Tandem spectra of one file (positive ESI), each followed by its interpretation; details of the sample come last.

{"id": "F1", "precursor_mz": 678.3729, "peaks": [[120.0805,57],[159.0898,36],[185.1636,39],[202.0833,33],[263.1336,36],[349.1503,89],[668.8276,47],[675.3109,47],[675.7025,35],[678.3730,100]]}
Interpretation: Small ions: 120.0805 C8H10N+. Formula: undetermined. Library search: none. It comes off at 270 s.

{"id": "F2", "precursor_mz": 691.4260, "peaks": [[184.0736,100,"C5H15NO4P+"],[253.1161,8],[382.2748,8],[410.3341,12],[438.3363,5],[439.3343,6],[551.5013,19],[585.4150,5],[688.5460,6],[691.4214,14,"C34H64N2O10P+ (precursor)"]]}
Interpretation: A weak lead: PS 28:3, C34H60NO10P, [M+NH4]+. This scan alone may not settle the call. (p = 0.69). It comes off at 449 s.

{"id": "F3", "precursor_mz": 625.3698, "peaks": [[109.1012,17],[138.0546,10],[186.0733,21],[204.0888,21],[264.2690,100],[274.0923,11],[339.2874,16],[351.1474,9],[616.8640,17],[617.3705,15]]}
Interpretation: Small ions: 138.0546 C7H8NO2+, 109.1012 C8H13+. Formula: undetermined. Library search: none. It comes off at 468 s.

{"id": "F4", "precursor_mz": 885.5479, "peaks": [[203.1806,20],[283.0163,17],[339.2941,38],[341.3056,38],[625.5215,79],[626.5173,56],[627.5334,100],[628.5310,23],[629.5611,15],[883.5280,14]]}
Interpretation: Best ion formula, uncertain: C47H82O13P+. This scan alone may not settle the call. It comes off at 452 s.

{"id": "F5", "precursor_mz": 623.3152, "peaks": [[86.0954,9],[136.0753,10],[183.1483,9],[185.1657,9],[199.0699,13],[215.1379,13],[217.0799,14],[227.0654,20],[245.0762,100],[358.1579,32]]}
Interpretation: Small ions: 136.0753 C8H10NO+. Formula: undetermined. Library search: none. It comes off at 241 s.

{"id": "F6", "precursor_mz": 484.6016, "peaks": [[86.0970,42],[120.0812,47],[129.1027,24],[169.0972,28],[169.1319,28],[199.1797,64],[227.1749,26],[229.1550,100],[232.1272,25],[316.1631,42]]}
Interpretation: Formula: undetermined. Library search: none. It comes off at 266 s.

{"id": "F7", "precursor_mz": 880.6411, "peaks": [[184.0723,100,"C5H15NO4P+"],[300.2842,5],[538.5107,12],[539.5209,7],[540.5436,9],[556.5333,27],[557.5358,8],[773.6227,8],[877.6693,6],[878.6930,11]]}
Interpretation: Likely the lipid PC 42:5;O (C50H90NO9P, [M+H]+). (p = 0.74). It comes off at 621 s.

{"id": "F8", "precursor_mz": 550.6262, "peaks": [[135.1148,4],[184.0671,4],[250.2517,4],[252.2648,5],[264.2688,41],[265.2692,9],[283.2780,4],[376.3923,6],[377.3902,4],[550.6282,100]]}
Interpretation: Best ion formula, uncertain: C38H80N+. It comes off at 584 s.

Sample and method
Organism or sample type: Homo sapiens
Mass spectrometer: maXis
Study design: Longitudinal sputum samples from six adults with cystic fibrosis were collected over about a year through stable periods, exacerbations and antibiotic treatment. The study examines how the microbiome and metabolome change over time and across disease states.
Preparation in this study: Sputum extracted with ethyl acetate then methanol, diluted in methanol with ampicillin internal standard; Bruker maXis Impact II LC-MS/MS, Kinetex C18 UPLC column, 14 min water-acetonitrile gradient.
Sample: material: sputum; clinical group: cystic fibrosis; extract: ethyl acetate and methanol; method: Bruker maXis Impact II, C18 reversed-phase LC-MS/MS
Project: Longitudinal CF Sputum Samples
